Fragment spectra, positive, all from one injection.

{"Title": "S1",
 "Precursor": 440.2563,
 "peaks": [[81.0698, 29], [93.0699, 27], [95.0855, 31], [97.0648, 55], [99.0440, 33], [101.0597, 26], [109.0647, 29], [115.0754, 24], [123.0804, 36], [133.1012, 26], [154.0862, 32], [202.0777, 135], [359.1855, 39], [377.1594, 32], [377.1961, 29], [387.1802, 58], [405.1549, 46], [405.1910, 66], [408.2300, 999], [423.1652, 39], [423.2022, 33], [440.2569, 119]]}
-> Precursor loses CH4O to 408.2300. Small ions: 97.0648 C6H9O+. Ranked ion formulas (unconfirmed): C23H39NO5P+, score 0.29. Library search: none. RT = 6.5 min

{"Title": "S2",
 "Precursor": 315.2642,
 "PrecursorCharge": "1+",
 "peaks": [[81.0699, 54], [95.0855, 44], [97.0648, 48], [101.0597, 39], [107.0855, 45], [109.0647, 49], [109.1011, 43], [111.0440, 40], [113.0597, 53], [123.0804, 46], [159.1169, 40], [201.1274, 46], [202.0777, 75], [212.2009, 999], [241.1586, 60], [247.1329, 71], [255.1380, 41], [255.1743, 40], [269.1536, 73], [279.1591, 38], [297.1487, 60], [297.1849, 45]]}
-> Tentatively 2-[3-(decanoylamino)propyl-dimethylazaniumyl]acetate, CCCCCCCCCC(=O)NCCC[N+](C)(C)CC(=O)[O-] (C17H34N2O3, [M+H]+). This scan alone may not settle the call. Confidence 0.67. RT = 6.6 min.
Peak formulas, by exact mass: 81.0699: C6H9+; 95.0855: C7H11+; 97.0648: C6H9O+; 107.0855: C8H11+; 109.0647: C7H9O+; 109.1011: C8H13+; 113.0597: C6H9O2+; 212.2009: C13H26NO+ (loss of C4H9NO2)
Candidates for C17H34N2O3 [M+H]+, with the chance of each: 2-[3-(decanoylamino)propyl-dimethylazaniumyl]acetate, CCCCCCCCCC(=O)NCCC[N+](C)(C)CC(=O)[O-], p=0.67; other, p=0.33

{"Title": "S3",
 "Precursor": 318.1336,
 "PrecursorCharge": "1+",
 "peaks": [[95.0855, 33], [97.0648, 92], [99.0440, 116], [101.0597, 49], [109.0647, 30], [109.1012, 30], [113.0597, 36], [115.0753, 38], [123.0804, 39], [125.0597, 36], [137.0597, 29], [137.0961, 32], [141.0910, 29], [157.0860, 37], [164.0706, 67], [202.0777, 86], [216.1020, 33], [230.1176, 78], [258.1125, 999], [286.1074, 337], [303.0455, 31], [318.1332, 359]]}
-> C17H20NO5+; most likely C17H19NO5 as [M+H]+. No structure assigned. Confidence 0.77. RT = 6.6 min.
Peak formulas, by exact mass: 97.0648: C6H9O+; 99.0440: C5H7O2+; 101.0597: C5H9O2+; 164.0706: C9H10NO2+ (loss of C8H10O3); 230.1176: C14H16NO2+ (loss of C3H4O3); 258.1125: C15H16NO3+ (loss of C2H4O2); 286.1074: C16H16NO4+ (loss of CH4O); 318.1332: C17H20NO5+ precursor

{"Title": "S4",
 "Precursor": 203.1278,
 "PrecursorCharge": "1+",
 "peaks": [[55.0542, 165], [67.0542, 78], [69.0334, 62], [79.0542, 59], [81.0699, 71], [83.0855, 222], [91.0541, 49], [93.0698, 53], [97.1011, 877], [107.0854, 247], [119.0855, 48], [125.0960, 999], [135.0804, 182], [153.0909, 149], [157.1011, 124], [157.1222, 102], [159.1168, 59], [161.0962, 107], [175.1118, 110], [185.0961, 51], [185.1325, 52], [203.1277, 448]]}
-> [M+H]+ of C10H18O4; a weak lead is COC(=O)CCCCCCCC(=O)O or something close to it. Confidence 0.51. RT = 6.6 min.
Peak formulas, by exact mass: 55.0542: C4H7+ (loss of C6H12O4); 67.0542: C5H7+ (loss of C5H12O4); 69.0334: C4H5O+ (loss of C6H14O3); 79.0542: C6H7+ (loss of C4H12O4); 81.0699: C6H9+ (loss of C4H10O4); 83.0855: C6H11+ (loss of C4H8O4); 91.0541: C7H7+ (loss of C3H12O4); 93.0698: C7H9+ (loss of C3H10O4); 97.1011: C7H13+ (loss of C3H6O4); 107.0854: C8H11+ (loss of C2H8O4); 119.0855: C9H11+ (loss of CH8O4); 125.0960: C8H13O+ (loss of C2H6O3); 135.0804: C9H11O+ (loss of CH8O3); 153.0909: C9H13O2+ (loss of CH6O2); 157.1222: C9H17O2+ (loss of CH2O2); 203.1277: C10H19O4+ precursor
Candidates for C10H18O4 [M+H]+, with the chance of each: COC(=O)CCCCCCCC(=O)O, p=0.38; Sebacic acid, O=C(O)CCCCCCCCC(=O)O, p=0.09; other, p=0.53

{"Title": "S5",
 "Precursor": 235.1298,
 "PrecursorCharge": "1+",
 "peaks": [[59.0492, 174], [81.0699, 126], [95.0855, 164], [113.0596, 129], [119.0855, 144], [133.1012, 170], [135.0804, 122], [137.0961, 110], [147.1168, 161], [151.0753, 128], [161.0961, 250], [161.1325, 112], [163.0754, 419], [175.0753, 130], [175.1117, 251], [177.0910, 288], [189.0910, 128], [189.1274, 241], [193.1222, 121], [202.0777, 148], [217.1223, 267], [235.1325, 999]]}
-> Small ions: 113.0596 C6H9O2+, 95.0855 C7H11+, 81.0699 C6H9+, 59.0492 C3H7O+. Formula: undetermined. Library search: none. RT = 6.7 min

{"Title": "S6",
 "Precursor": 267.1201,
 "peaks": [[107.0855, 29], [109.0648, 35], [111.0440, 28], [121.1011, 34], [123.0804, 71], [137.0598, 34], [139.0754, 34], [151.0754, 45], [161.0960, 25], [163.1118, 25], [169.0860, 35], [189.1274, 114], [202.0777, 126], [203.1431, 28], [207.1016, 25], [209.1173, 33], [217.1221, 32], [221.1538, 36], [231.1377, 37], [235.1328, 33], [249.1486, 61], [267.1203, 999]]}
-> Composition C12H20NaO5+; not identified further. Another ion of the same compound would help confirm this. Confidence 0.98. RT = 6.8 min.
Peak formulas, by exact mass: 107.0855: C8H11+ (loss of C4H9NaO5); 109.0648: C7H9O+ (loss of C5H11NaO4); 111.0440: C6H7O2+ (loss of C6H13NaO3); 137.0598: C8H9O2+ (loss of C4H11NaO3); 139.0754: C8H11O2+ (loss of C4H9NaO3); 151.0754: C9H11O2+ (loss of C3H9NaO3); 161.0960: C11H13O+ (loss of CH7NaO4); 163.1118: C11H15O+ (loss of CH5NaO4); 169.0860: C9H13O3+ (loss of C3H7NaO2); 207.1016: C12H15O3+ (loss of H5NaO2); 209.1173: C12H17O3+ (loss of H3NaO2); 267.1203: C12H20NaO5+ precursor

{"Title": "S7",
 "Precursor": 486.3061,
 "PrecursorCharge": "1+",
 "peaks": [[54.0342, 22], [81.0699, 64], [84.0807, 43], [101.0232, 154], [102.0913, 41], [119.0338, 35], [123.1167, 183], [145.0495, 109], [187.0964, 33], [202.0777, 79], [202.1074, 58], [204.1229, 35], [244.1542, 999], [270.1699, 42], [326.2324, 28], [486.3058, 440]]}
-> Best ion formula, uncertain: C25H44NO8+. Confidence 0.73. RT = 6.8 min.
Peak formulas, by exact mass: 81.0699: C6H9+; 84.0807: C5H10N+; 101.0232: C4H5O3+; 102.0913: C5H12NO+; 123.1167: C9H15+; 145.0495: C6H9O4+; 202.1074: C9H16NO4+; 244.1542: C12H22NO4+; 270.1699: C14H24NO4+; 486.3058: C25H44NO8+ precursor
Candidates for C25H43NO8 [M+H]+, with the chance of each: CC(C)OC(=O)CCC(=O)OCCN1C(C)(C)CC(OC(=O)CCC(=O)OC(C)C)CC1(C)C (in silico), p=0.11; other, p=0.89

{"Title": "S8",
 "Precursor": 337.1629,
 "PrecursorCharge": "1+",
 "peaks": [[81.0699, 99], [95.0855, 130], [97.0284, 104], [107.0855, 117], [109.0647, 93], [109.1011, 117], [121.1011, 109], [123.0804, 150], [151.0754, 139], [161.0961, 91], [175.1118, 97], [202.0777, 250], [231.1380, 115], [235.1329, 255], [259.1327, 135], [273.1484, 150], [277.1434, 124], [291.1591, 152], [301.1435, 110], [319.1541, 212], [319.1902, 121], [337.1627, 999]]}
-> Likely calcium adduct ion: CaC13H31NO4S+. Confidence 0.65. RT = 6.9 min

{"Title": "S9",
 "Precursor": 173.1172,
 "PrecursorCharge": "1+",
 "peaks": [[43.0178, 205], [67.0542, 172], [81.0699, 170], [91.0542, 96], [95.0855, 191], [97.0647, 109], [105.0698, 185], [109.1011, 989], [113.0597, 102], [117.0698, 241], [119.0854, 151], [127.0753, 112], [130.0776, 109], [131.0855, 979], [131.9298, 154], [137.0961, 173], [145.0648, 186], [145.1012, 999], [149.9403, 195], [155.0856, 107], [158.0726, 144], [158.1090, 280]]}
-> C9H17O3+; most likely C9H16O3 as [M+H]+. No structure assigned. RT = 7.0 min

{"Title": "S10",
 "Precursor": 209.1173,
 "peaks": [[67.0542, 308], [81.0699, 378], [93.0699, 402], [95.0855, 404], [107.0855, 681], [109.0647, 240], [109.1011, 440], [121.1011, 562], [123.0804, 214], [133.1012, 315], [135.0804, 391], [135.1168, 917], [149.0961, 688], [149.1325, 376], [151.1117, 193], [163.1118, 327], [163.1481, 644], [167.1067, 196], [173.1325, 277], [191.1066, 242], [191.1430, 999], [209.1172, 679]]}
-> Composition C12H17O3+; not identified further. Confidence 1.00. RT = 7.0 min.
Peak formulas, by exact mass: 67.0542: C5H7+ (loss of C7H10O3); 81.0699: C6H9+ (loss of C6H8O3); 93.0699: C7H9+ (loss of C5H8O3); 95.0855: C7H11+ (loss of C5H6O3); 107.0855: C8H11+ (loss of C4H6O3); 109.0647: C7H9O+ (loss of C5H8O2); 109.1011: C8H13+ (loss of C4H4O3); 133.1012: C10H13+ (loss of C2H4O3); 135.0804: C9H11O+ (loss of C3H6O2); 135.1168: C10H15+ (loss of C2H2O3); 149.0961: C10H13O+ (loss of C2H4O2); 151.1117: C10H15O+ (loss of C2H2O2); 163.1118: C11H15O+ (loss of CH2O2); 167.1067: C10H15O2+ (loss of C2H2O); 191.1066: C12H15O2+ (loss of H2O); 209.1172: C12H17O3+ precursor

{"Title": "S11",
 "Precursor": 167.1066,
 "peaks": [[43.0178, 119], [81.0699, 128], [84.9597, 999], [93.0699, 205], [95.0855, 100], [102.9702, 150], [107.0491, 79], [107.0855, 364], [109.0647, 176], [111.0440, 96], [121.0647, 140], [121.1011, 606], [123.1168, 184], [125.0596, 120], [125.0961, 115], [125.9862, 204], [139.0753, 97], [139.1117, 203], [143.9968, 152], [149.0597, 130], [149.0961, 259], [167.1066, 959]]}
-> Composition C10H15O2+; not identified further. Confidence 1.00. RT = 7.0 min.
Peak formulas, by exact mass: 43.0178: C2H3O+ (loss of C8H12O); 81.0699: C6H9+ (loss of C4H6O2); 93.0699: C7H9+ (loss of C3H6O2); 95.0855: C7H11+ (loss of C3H4O2); 107.0491: C7H7O+ (loss of C3H8O); 107.0855: C8H11+ (loss of C2H4O2); 109.0647: C7H9O+ (loss of C3H6O); 111.0440: C6H7O2+ (loss of C4H8); 121.0647: C8H9O+ (loss of C2H6O); 123.1168: C9H15+ (loss of CO2); 125.0596: C7H9O2+ (loss of C3H6); 125.0961: C8H13O+ (loss of C2H2O); 139.0753: C8H11O2+ (loss of C2H4); 139.1117: C9H15O+ (loss of CO); 149.0961: C10H13O+ (loss of H2O); 167.1066: C10H15O2+ precursor

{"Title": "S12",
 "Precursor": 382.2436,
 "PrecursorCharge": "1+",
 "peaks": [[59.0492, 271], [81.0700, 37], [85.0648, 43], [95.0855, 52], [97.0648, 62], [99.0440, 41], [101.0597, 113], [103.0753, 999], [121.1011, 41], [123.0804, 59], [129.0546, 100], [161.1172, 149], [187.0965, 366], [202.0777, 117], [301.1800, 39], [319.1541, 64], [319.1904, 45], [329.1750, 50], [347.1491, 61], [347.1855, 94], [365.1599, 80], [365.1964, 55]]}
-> C17H36NO8+; most likely C17H32O8 as [M+NH4]+. No structure assigned. Confidence 0.89. RT = 7.0 min.
Peak formulas, by exact mass: 59.0492: C3H7O+; 85.0648: C5H9O+; 95.0855: C7H11+; 97.0648: C6H9O+; 99.0440: C5H7O2+; 101.0597: C5H9O2+; 103.0753: C5H11O2+; 129.0546: C6H9O3+; 161.1172: C8H17O3+; 187.0965: C9H15O4+ (loss of C8H21NO4)

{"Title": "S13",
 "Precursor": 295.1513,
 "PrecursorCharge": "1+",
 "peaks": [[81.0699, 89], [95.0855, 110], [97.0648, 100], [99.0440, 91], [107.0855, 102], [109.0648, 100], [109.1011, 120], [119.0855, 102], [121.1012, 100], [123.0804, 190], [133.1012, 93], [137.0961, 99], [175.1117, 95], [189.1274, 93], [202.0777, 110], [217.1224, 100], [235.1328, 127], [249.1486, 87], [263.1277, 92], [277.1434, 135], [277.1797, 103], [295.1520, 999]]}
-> C14H24NaO5+; most likely C14H24O5 as [M+Na]+. No structure assigned. Another ion of the same compound would help confirm this. Confidence 0.72. RT = 7.1 min.
Peak formulas, by exact mass: 81.0699: C6H9+; 95.0855: C7H11+; 97.0648: C6H9O+ (loss of C8H15NaO4); 99.0440: C5H7O2+ (loss of C9H17NaO3); 107.0855: C8H11+ (loss of C6H13NaO5); 109.0648: C7H9O+ (loss of C7H15NaO4); 109.1011: C8H13+ (loss of C6H11NaO5); 119.0855: C9H11+ (loss of C5H13NaO5); 133.1012: C10H13+ (loss of C4H11NaO5); 175.1117: C12H15O+ (loss of C2H9NaO4); 189.1274: C13H17O+ (loss of CH7NaO4); 217.1224: C14H17O2+ (loss of H7NaO3); 235.1328: C14H19O3+ (loss of H5NaO2); 295.1520: C14H24NaO5+ precursor

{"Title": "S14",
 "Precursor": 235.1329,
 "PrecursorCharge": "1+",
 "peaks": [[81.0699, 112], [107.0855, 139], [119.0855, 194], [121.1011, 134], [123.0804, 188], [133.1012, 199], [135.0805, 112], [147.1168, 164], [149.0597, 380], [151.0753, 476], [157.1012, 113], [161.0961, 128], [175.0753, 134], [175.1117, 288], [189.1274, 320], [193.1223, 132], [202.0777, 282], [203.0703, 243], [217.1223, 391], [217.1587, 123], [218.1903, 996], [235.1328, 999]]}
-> Composition C14H19O3+; not identified further. Confidence 1.00. RT = 7.1 min.
Peak formulas, by exact mass: 81.0699: C6H9+ (loss of C8H10O3); 107.0855: C8H11+ (loss of C6H8O3); 119.0855: C9H11+ (loss of C5H8O3); 133.1012: C10H13+ (loss of C4H6O3); 135.0805: C9H11O+ (loss of C5H8O2); 147.1168: C11H15+ (loss of C3H4O3); 149.0597: C9H9O2+ (loss of C5H10O); 151.0753: C9H11O2+ (loss of C5H8O); 157.1012: C12H13+ (loss of C2H6O3); 161.0961: C11H13O+ (loss of C3H6O2); 175.0753: C11H11O2+ (loss of C3H8O); 175.1117: C12H15O+ (loss of C2H4O2); 189.1274: C13H17O+ (loss of CH2O2); 193.1223: C12H17O2+ (loss of C2H2O); 217.1223: C14H17O2+ (loss of H2O); 235.1328: C14H19O3+ precursor

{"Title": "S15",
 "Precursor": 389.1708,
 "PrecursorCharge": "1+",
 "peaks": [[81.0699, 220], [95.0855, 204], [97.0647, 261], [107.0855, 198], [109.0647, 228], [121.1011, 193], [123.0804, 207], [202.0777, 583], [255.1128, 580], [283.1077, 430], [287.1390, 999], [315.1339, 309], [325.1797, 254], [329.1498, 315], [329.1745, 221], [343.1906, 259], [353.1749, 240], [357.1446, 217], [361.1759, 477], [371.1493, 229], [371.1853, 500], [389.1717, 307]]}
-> Best ion formula, uncertain: C20H25N2O6+. Confidence 0.55. RT = 7.1 min.
Peak formulas, by exact mass: 81.0699: C6H9+; 95.0855: C7H11+; 97.0647: C6H9O+; 107.0855: C8H11+; 109.0647: C7H9O+; 255.1128: C15H15N2O2+ (loss of C5H10O4); 283.1077: C16H15N2O3+ (loss of C4H10O3); 287.1390: C16H19N2O3+ (loss of C4H6O3); 315.1339: C17H19N2O4+ (loss of C3H6O2); 329.1498: C18H21N2O4+ (loss of C2H4O2); 357.1446: C19H21N2O5+ (loss of CH4O); 361.1759: C19H25N2O5+ (loss of CO); 389.1717: C20H25N2O6+ precursor
Candidates for C20H24N2O6 [M+H]+, with the chance of each: COC(=O)CCc1c(-c2[nH]c(C=O)c(C)c2CCC(=O)OC)[nH]c(C=O)c1C, p=0.09; COC(=O)CCc1c(C=O)[nH]c(-c2[nH]c(C=O)c(CCC(=O)OC)c2C)c1C, p=0.09; other, p=0.82

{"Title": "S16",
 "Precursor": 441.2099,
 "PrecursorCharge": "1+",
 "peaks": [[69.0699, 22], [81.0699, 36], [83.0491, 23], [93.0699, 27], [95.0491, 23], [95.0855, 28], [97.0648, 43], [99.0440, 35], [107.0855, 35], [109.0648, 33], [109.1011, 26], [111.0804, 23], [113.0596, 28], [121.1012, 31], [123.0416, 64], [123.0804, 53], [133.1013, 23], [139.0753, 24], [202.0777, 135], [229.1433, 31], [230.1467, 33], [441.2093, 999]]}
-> Best ion formula, uncertain: C20H34NaO9+. Another ion of the same compound would help confirm this. Confidence 0.54. RT = 7.2 min.
Peak formulas, by exact mass: 69.0699: C5H9+; 81.0699: C6H9+; 83.0491: C5H7O+; 93.0699: C7H9+; 95.0491: C6H7O+; 95.0855: C7H11+; 97.0648: C6H9O+; 99.0440: C5H7O2+; 107.0855: C8H11+; 109.0648: C7H9O+; 109.1011: C8H13+; 111.0804: C7H11O+; 113.0596: C6H9O2+; 123.0416: C5H8NaO2+; 133.1013: C10H13+; 139.0753: C8H11O2+; 229.1433: C12H21O4+; 441.2093: C20H34NaO9+ precursor

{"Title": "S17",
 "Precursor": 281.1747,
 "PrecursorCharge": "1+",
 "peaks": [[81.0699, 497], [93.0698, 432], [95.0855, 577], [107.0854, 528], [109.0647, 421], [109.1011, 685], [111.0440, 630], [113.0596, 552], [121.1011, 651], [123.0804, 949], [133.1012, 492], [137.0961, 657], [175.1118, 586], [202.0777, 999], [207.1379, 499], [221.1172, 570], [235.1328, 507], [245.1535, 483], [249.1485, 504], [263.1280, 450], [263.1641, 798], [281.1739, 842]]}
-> Composition C16H25O4+; not identified further. Confidence 1.00. RT = 7.2 min.
Peak formulas, by exact mass: 81.0699: C6H9+; 93.0698: C7H9+ (loss of C9H16O4); 95.0855: C7H11+ (loss of C9H14O4); 107.0854: C8H11+ (loss of C8H14O4); 109.0647: C7H9O+ (loss of C9H16O3); 109.1011: C8H13+ (loss of C8H12O4); 111.0440: C6H7O2+ (loss of C10H18O2); 113.0596: C6H9O2+ (loss of C10H16O2); 133.1012: C10H13+ (loss of C6H12O4); 175.1118: C12H15O+ (loss of C4H10O3); 207.1379: C13H19O2+ (loss of C3H6O2); 221.1172: C13H17O3+ (loss of C3H8O); 235.1328: C14H19O3+ (loss of C2H6O); 245.1535: C16H21O2+ (loss of 2 H2O); 249.1485: C15H21O3+ (loss of CH4O); 263.1641: C16H23O3+ (loss of H2O); 281.1739: C16H25O4+ precursor

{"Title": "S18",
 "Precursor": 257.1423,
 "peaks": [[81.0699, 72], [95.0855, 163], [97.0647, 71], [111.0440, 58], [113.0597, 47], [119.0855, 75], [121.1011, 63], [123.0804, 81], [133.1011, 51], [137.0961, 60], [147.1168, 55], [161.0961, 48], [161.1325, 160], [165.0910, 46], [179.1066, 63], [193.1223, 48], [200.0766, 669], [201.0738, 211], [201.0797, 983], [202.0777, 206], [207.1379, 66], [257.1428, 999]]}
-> Precursor loses C4H8 to 201.0797. Small ions: 161.1325 C12H17+, 147.1168 C11H15+, 133.1011 C10H13+, 119.0855 C9H11+, 97.0647 C6H9O+, 95.0855 C7H11+, 81.0699 C6H9+. Formula: undetermined. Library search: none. RT = 7.3 min

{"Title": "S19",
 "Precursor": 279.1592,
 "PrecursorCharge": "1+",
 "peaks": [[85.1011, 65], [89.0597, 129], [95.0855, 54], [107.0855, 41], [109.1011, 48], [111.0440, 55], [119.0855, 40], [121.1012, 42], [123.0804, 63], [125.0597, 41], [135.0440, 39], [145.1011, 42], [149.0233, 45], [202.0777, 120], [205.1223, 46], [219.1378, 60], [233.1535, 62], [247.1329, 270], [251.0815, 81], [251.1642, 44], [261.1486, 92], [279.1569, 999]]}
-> Precursor loses H2O to 261.1486, CH4O to 247.1329, CH2O2 to 233.1535, C2H4O2 to 219.1378. Small ions: 145.1011 C11H13+, 125.0597 C7H9O2+, 119.0855 C9H11+, 111.0440 C6H7O2+, 109.1011 C8H13+, 107.0855 C8H11+, 95.0855 C7H11+, 89.0597 C4H9O2+, 85.1011 C6H13+. Formula: undetermined. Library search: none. RT = 7.3 min

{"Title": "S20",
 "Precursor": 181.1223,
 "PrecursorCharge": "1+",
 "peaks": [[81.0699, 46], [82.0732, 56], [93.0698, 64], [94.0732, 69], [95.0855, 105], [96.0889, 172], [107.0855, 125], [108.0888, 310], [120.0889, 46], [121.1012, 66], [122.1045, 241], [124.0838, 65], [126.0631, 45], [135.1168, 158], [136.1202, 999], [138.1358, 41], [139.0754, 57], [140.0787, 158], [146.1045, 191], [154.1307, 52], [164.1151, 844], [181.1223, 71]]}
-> C11H17O2+; most likely C11H16O2 as [M+H]+. No structure assigned. Some main peaks are unassigned, so the spectrum may be mixed. RT = 7.4 min

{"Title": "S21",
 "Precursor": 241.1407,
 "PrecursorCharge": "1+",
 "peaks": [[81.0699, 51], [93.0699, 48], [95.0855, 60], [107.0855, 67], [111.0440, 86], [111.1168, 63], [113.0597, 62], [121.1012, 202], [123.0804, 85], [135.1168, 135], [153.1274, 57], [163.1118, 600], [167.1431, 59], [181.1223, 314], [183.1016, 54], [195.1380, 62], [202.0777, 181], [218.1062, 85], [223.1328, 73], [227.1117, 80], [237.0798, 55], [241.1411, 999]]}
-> Small ions: 111.1168 C8H15+. Formula: undetermined. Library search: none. RT = 7.4 min

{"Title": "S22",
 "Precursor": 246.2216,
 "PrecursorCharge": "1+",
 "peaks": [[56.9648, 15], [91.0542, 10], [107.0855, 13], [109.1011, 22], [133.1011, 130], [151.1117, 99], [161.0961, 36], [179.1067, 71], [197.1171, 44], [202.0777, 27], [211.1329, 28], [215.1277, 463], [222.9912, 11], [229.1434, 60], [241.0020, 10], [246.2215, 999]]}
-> Small ions: 133.1011 C10H13+. Formula: undetermined. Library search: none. RT = 7.5 min

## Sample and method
Acquired on: Orbitrap Exploris 120
Preparation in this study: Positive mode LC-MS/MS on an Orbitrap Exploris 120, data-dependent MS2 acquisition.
Sample metadata: method: positive mode, MS2, Orbitrap Exploris 120; material: algal extract mixed with marine dissolved organic matter
Title: DOM Interlab LCMS Study - Lab 19
